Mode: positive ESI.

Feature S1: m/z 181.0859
strong (>30%): 121.0646 [C8H9O+] 181.0856 [precursor]
medium (5-30%): 65.0389 [C5H5+] 85.0286 [C4H5O2+] 93.0697 [C7H9+] 95.0491 [C6H7O+] 99.0441 [C5H7O2+] 107.0856 [C8H11+] 111.0438 [C6H7O2+] 121.1010 125.0597 [C7H9O2+] 135.0802 [C9H11O+] 137.0598 [C8H9O2+] 142.0259 149.0596 [C9H9O2+] 163.0755 [C10H11O2+] 166.0626 [C9H10O3+•] 171.0654
Call: Composition C10H13O3+; not identified further. This scan alone may not settle the call. tR 2.2 min.

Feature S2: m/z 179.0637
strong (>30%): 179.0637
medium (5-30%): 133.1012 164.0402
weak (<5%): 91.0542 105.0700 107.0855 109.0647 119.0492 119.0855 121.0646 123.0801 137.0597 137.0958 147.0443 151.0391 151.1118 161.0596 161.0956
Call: Fragments with one fitting formula: 119.0855 C9H11+, 105.0700 C8H9+, 91.0542 C7H7+. tR 2.3 min.

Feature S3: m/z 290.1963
strong (>30%): 130.0499 [C5H8NO3+] 176.0553 [C6H10NO5+]
medium (5-30%): 84.0447 [C4H6NO+] 86.0239 [C3H4NO2+] 132.0291 [C4H6NO4+]
weak (<5%): 56.0500 84.0805 [C5H10N+] 114.0180 130.9689 167.9992
Call: Ion formula probably C14H28NO5+. tR 2.3 min.

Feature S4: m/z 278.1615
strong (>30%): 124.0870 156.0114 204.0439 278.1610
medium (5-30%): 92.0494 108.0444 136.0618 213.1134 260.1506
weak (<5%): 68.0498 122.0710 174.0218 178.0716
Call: Fragments with one fitting formula: 136.0618 C5H6N5+, 124.0870 C6H10N3+, 92.0494 C6H6N+. tR 2.4 min.

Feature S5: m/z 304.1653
strong (>30%): 132.0808 [C9H10N+] 144.0809 [C10H10N+] 159.0918 [C10H11N2+] 287.1393 [C16H19N2O3+]
medium (5-30%): 72.0811 [C4H10N+] 116.0709 [C5H10NO2+] 130.0651 [C9H8N+] 170.0601 [C11H8NO+] 188.0708 [C11H10NO2+] 205.0971 [C11H13N2O2+] 259.1436 [C15H19N2O2+]
weak (<5%): 55.0549 70.0652 84.0809 85.0283 144.1013 162.1697 163.0862
Call: [M+H]+ of C16H21N3O3; probably tryptophylvaline, CC(C)C(NC(=O)C(N)Cc1c[nH]c2ccccc12)C(=O)O or a near isomer. Class: Carboxylic acids and derivatives. tR 2.4 min.
Structure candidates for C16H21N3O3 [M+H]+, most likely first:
- tryptophylvaline, CC(C)C(NC(=O)C(N)Cc1c[nH]c2ccccc12)C(=O)O 0.74
- none of these 0.26

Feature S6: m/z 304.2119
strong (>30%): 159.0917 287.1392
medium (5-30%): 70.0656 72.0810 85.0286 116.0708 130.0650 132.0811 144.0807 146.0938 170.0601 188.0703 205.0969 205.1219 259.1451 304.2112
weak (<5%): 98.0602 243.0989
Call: Ion formula probably C15H30NO5+. Another ion of the same compound would help confirm this. Some main peaks are unassigned, so the spectrum may be mixed. tR 2.4 min.

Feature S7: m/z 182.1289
strong (>30%): 182.1288 [precursor]
medium (5-30%): 126.0662 [C5H8N3O+] 139.0740 [C6H9N3O+•] 140.0819 [C6H10N3O+]
weak (<5%): 81.0700 [C6H9+] 98.0604 112.1121 [C7H14N+] 124.0507 [C5H6N3O+] 153.0898 154.1338 [C8H16N3+]
Call: Likely formula C9H15N3O ([M+H]+, ion C9H16N3O+). tR 2.4 min.

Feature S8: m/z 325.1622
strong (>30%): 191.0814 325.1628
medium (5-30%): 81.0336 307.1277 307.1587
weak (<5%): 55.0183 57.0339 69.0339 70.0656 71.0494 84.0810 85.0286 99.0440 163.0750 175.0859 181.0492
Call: Likely metal adduct ion. tR 2.4 min.

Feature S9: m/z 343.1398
strong (>30%): 175.0866 [C10H11N2O+]
medium (5-30%): 106.0287 [C6H4NO+] 124.0394 [C6H6NO2+] 343.1395 [precursor]
weak (<5%): 70.0654 96.0442 325.1292
Call: Tentatively 2,5-bis(pyridine-3-carbonylamino)pentanoic acid, O=C(NCCCC(NC(=O)c1cccnc1)C(=O)O)c1cccnc1 or a related isomer (C17H18N4O4, [M+H]+). tR 2.5 min.
Structure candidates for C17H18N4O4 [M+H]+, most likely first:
- 2,5-bis(pyridine-3-carbonylamino)pentanoic acid, O=C(NCCCC(NC(=O)c1cccnc1)C(=O)O)c1cccnc1 0.39
- none of these 0.61

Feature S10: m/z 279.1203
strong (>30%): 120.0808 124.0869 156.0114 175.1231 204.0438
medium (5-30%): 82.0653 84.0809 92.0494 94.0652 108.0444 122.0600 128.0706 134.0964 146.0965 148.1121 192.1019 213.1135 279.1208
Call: Fragments with one fitting formula: 148.1121 C10H14N+, 146.0965 C10H12N+, 134.0964 C9H12N+, 128.0706 C6H10NO2+, 124.0869 C6H10N3+, 122.0600 C7H8NO+, 120.0808 C8H10N+, 108.0444 C6H6NO+, 94.0652 C6H8N+, 92.0494 C6H6N+, 84.0809 C5H10N+, 82.0653 C5H8N+. tR 2.5 min.

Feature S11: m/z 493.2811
strong (>30%): 493.2810 [precursor]
medium (5-30%): 84.0809 [C5H10N+] 98.0965 [C6H12N+] 100.0757 [C5H10NO+] 112.1121 [C7H14N+] 129.1384 [C7H17N2+] 155.1179 [C8H15N2O+] 169.1336 [C9H17N2O+] 214.1914 [C11H24N3O+] 229.2023 [C11H25N4O+] 251.0703 [C16H11O3+] 265.0858 [C17H13O3+] 322.1438 [C20H20NO3+] 348.1232 [C21H18NO4+] 476.2538 [C28H34N3O4+]
weak (<5%): 119.0490 [C8H7O+] 422.2069 [C24H28N3O4+] 475.2696 [C28H35N4O3+]
Call: Tentatively O=C1C2c3cc(ccc3OC2c2ccc(O)cc2)C2CC(O)=NCCCN1CCCCNCCCN2 or a related isomer (C28H36N4O4, [M+H]+). tR 2.5 min.
Structure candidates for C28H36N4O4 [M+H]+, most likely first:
- O=C1C2c3cc(ccc3OC2c2ccc(O)cc2)C2CC(O)=NCCCN1CCCCNCCCN2 0.26
- O=C1CC2NCCCNCCCCN(CCCN1)C(=O)C=Cc1ccc(O)c(c1)Oc1ccc2cc1 0.17
- O=C1CC2NCCCCNCCCN(CCCN1)C(=O)C1c3cc2ccc3OC1c1ccc(O)cc1 0.05
- O=C1CC2NCCCNCCCCN(CCCN1)C(=O)C1c3c(cccc32)OC1c1ccc(O)cc1 0.04
- none of these 0.48

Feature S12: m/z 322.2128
strong (>30%): 98.0600 [C5H8NO+] 237.1598 [C13H21N2O2+] 322.2126 [precursor]
medium (5-30%): 152.1067 [C9H14NO+]
weak (<5%): 61.0322 70.0655 [C4H8N+] 110.0712 [C5H8N3+] 126.0918 [C7H12NO+] 169.0726 224.1746 274.9929
Call: Likely formula C17H27N3O3 ([M+H]+, ion C17H28N3O3+). tR 2.5 min.

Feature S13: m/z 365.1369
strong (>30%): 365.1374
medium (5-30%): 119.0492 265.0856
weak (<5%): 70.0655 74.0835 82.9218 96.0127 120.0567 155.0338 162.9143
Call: Fragments with one fitting formula: 155.0338 C7H7O4+, 70.0655 C4H8N+. tR 2.6 min.

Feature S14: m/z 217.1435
strong (>30%): 55.0547 [C4H7+] 79.0544 [C6H7+] 83.0856 [C6H11+] 97.1012 [C7H13+] 107.0855 [C8H11+] 125.0960 [C8H13O+] 217.1434 [precursor]
medium (5-30%): 57.0340 [C3H5O+] 67.0546 [C5H7+] 69.0338 [C4H5O+] 69.0702 [C5H9+] 81.0701 [C6H9+] 83.0494 [C5H7O+] 143.1070 [C8H15O2+]
weak (<5%): 55.0183 [C3H3O+] 59.0496 95.0856 171.1164
Call: A weak lead: MG 8:0;O, C11H22O5, [M+H-H2O]+. tR 2.6 min.

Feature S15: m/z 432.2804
strong (>30%): 89.0597 [C4H9O2+ (piece *CCOCCO)] 133.0859 [C6H13O3+ (piece *CCOCCOCCO)]
medium (5-30%): 87.0438 [C4H7O2+] 177.1124 [C8H17O4+ (piece *CCOCCOCCOCCO)] 415.2545 [C18H39O10+]
weak (<5%): 107.0702 [C4H11O3+ (piece *OCCOCCO)] 221.1379 239.1478 283.1760 327.2000
Call: [M+NH4]+ of C18H38O10, probably Nonaethylene glycol, OCCOCCOCCOCCOCCOCCOCCOCCOCCO. Class: Organooxygen compounds. tR 2.7 min.
Structure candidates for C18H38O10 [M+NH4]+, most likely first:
- Nonaethylene glycol, OCCOCCOCCOCCOCCOCCOCCOCCOCCO 0.88
- none of these 0.12

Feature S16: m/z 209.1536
strong (>30%): 124.0757 151.1120 [C10H15O+] 209.1521 [precursor]
medium (5-30%): 71.0495 [C4H7O+] 83.0493 [C5H7O+] 93.0698 [C7H9+] 99.0439 [C5H7O2+] 99.0802 [C6H11O+] 107.0855 [C8H11+] 121.1012 123.0805 [C8H11O+] 133.1010 [C10H13+] 139.1118 [C9H15O+] 149.0598 149.0964 [C10H13O+] 163.1119 [C11H15O+] 173.1326 [C13H17+] 191.1427 [C13H19O+]
Call: Likely formula C13H20O2 ([M+H]+, ion C13H21O2+). tR 2.7 min.

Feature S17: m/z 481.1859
strong (>30%): 137.0597 [C8H9O2+]
medium (5-30%): 106.1442 119.9746 161.0586 185.1694 195.1883 265.0870 285.1125 [C17H17O4+] 297.1115 [C18H17O4+] 315.1221 [C18H19O5+] 348.9207 351.6628 373.0333
Call: Ion formula probably C27H29O8+. tR 2.7 min.

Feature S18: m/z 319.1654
strong (>30%): 85.0285 [C4H5O2+] 130.0651 [C9H8N+] 319.1653 [precursor]
medium (5-30%): 60.0812 [C3H10N+] 144.1019 [C7H14NO2+] 176.0706 [C10H10NO2+] 260.0919 [C14H14NO4+]
Call: Tentatively C[N+](C)(C)CC(CC(=O)[O-])OC(=O)Cc1c[nH]c2ccccc12 (C17H22N2O4, [M+H]+). Class: Indoles and derivatives. tR 2.7 min.
Structure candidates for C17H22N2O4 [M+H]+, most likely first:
- C[N+](C)(C)CC(CC(=O)[O-])OC(=O)Cc1c[nH]c2ccccc12 0.62
- none of these 0.38

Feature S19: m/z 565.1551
strong (>30%): 295.0598 [C17H11O5+] 307.0595 [C18H11O5+] 325.0703 [C18H13O6+] 337.0707 [C19H13O6+] 349.0709 379.0808 391.0814 409.0918 427.1025 [C22H19O9+] 433.0910 [C24H17O8+] 511.1231 [C26H23O11+]
medium (5-30%): 361.0695 397.0911 [C21H17O8+] 403.0813 [C23H15O7+] 451.1006 457.1118 [C23H21O10+] 469.1116 [C24H21O10+] 481.1120 [C25H21O10+]
Call: Composition C26H29O14+; not identified further. Class: Flavonoids. tR 2.7 min.

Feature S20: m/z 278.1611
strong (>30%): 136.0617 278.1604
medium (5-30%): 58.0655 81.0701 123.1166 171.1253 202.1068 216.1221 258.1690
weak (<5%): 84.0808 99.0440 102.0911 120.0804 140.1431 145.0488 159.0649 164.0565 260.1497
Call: Ranked ion formulas (unconfirmed): C13H20N5O2+, score 0.82. If right, neutral C13H19N5O2, [M+H]+. Under C13H20N5O2+: fragments: 260.1497 C13H18N5O+, 164.0565 C6H6N5O+, 140.1431 C9H18N+, 136.0617 C5H6N5+, 123.1166 C9H15+, 120.0804 C8H10N+, 102.0911 C5H12NO+, 99.0440 C5H7O2+, 84.0808 C5H10N+, 81.0701 C6H9+, 58.0655 C3H8N+. tR 2.7 min.

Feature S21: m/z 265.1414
strong (>30%): 91.0542 [C7H7+] 119.0491 [C8H7O+] 120.0569 [C8H8O+•] 265.1410 [precursor]
medium (5-30%): 145.0282 146.0362 247.0746 247.1321
weak (<5%): 99.0439 [C5H7O2+] 109.0648 117.0331 121.0646 161.0954 191.0852 205.1214 [C13H17O2+] 207.0998 [C10H16NaO3+] 219.0801 237.0914
Call: Ion formula probably C13H22NaO4+. Another ion of the same compound would help confirm this. tR 2.8 min.

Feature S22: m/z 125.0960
strong (>30%): 55.0547 [C4H7+] 81.0700 [C6H9+] 97.1012 [C7H13+] 125.0961 [precursor]
medium (5-30%): 55.0183 [C3H3O+] 55.9350 56.9653 67.0546 [C5H7+] 69.0338 [C4H5O+] 69.0702 [C5H9+] 79.0544 [C6H7+] 83.0492 [C5H7O+] 83.0856 [C6H11+] 84.9597 102.9701 107.0855 [C8H11+]
weak (<5%): 97.0647 [C6H9O+] 120.9806
Call: Likely formula C8H12O ([M+H]+, ion C8H13O+). tR 2.8 min.

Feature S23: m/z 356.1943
strong (>30%): 105.0334 [C7H5O+] 188.1068 [C12H14NO+] 216.0687 271.1412 [C14H20N2NaO2+] 356.1936 [precursor]
medium (5-30%): 70.0654 [C4H8N+] 82.0649 [C5H8N+] 84.0809 [C5H10N+] 106.0286 [C6H4NO+] 152.0523 164.1062 [C10H14NO+] 191.0697 [C11H11O3+] 198.0584 217.0857 [C13H13O3+]
weak (<5%): 83.0684 189.1020 [C11H13N2O+] 220.1076 [C11H14N3O2+] 249.0568
Call: Ion formula probably C18H27N3NaO3+. Another ion of the same compound would help confirm this. tR 2.9 min.

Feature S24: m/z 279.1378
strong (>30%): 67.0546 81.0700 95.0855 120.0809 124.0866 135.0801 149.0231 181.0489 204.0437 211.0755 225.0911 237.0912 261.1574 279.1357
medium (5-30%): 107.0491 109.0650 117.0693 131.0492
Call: Losses from the precursor: C3H6 to 237.0912, C5H8 to 211.0755. Fragments with one fitting formula: 135.0801 C9H11O+, 124.0866 C6H10N3+, 120.0809 C8H10N+, 109.0650 C7H9O+, 107.0491 C7H7O+, 95.0855 C7H11+, 81.0700 C6H9+, 67.0546 C5H7+. tR 2.9 min.

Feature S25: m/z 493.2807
strong (>30%): 265.0857 [C17H13O3+] 493.2811 [precursor]
medium (5-30%): 84.0809 [C5H10N+] 98.0965 [C6H12N+] 100.0758 [C5H10NO+] 112.1119 [C7H14N+] 119.0489 [C8H7O+] 120.0570 [C8H8O+•] 155.1179 [C8H15N2O+] 214.1913 [C11H24N3O+] 229.2025 [C11H25N4O+] 251.0704 [C16H11O3+] 464.2534 [C27H34N3O4+]
weak (<5%): 169.1332 [C9H17N2O+] 212.1750 [C11H22N3O+] 253.0849 [C16H13O3+] 450.2381 [C26H32N3O4+] 476.2538 [C28H34N3O4+]
Call: Tentatively O=C1C2c3cc(ccc3OC2c2ccc(O)cc2)C2CC(O)=NCCCN1CCCCNCCCN2 or a related isomer (C28H36N4O4, [M+H]+). Class: 2-arylbenzofuran flavonoids. tR 2.9 min.
Structure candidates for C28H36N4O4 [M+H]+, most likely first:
- O=C1C2c3cc(ccc3OC2c2ccc(O)cc2)C2CC(O)=NCCCN1CCCCNCCCN2 0.35
- O=C1CC2NCCCNCCCCN(CCCN1)C(=O)C=Cc1ccc(O)c(c1)Oc1ccc2cc1 0.12
- O=C1CC2NCCCNCCCCN(CCCN1)C(=O)C1c3c(cccc32)OC1c1ccc(O)cc1 0.11
- O=C1CC2NCCCCNCCCN(CCCN1)C(=O)C1c3cc2ccc3OC1c1ccc(O)cc1 0.06
- none of these 0.36

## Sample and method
Source given for the study: environmental samples
Acquired on: Q Exactive
Method: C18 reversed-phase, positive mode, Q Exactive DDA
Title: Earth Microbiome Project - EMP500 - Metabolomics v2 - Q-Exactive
